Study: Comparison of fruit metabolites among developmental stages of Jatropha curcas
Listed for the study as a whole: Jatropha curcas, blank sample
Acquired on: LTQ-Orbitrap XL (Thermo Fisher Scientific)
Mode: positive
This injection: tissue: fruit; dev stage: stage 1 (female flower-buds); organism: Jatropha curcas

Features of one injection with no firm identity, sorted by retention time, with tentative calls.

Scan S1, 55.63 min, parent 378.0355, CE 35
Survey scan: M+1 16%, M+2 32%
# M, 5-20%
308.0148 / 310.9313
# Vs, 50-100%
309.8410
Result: Reads as inorganic or metal-containing ion. This scan alone may not settle the call.

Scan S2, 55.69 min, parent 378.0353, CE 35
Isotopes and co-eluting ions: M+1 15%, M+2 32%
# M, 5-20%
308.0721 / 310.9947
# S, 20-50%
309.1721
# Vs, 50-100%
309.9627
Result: Reads as inorganic or metal-containing ion. This scan alone may not settle the call.

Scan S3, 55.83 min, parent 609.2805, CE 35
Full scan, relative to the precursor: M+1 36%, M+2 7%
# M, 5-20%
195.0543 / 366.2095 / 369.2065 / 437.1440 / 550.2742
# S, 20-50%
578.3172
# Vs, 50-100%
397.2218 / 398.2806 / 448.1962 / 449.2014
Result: Tentatively Reserpine, COC(=O)C1C2CC3c4[nH]c5cc(OC)ccc5c4CCN3CC2CC(OC(=O)c2cc(OC)c(OC)c(OC)c2)C1OC (C33H40N2O9, [M+H]+). This scan alone may not settle the call.
Candidates for C33H40N2O9 [M+H]+, with the chance of each: 52% Reserpine, COC(=O)C1C2CC3c4[nH]c5cc(OC)ccc5c4CCN3CC2CC(OC(=O)c2cc(OC)c(OC)c(OC)c2)C1OC; 6% Methoserpidine, COC(=O)C1C2CC3c4[nH]c5ccc(OC)cc5c4CCN3CC2CC(OC(=O)c2cc(OC)c(OC)c(OC)c2)C1OC; 42% something else

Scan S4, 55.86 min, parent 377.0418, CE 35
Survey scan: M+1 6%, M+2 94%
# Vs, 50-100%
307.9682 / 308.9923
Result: Reads as inorganic or metal-containing ion. This scan alone may not settle the call.

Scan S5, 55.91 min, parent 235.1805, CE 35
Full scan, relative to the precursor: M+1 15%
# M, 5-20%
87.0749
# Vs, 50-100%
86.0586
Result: Best ion formula, uncertain: C14H23N2O+.

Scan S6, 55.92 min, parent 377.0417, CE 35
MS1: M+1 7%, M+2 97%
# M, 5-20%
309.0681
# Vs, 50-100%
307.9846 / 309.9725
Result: Reads as inorganic or metal-containing ion. This scan alone may not settle the call.

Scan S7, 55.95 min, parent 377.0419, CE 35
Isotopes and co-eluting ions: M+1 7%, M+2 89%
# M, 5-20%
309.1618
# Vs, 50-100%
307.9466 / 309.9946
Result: Reads as inorganic or metal-containing ion. This scan alone may not settle the call.

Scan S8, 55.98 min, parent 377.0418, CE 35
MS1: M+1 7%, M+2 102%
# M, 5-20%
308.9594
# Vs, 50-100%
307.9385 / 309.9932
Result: Reads as inorganic or metal-containing ion. This scan alone may not settle the call.
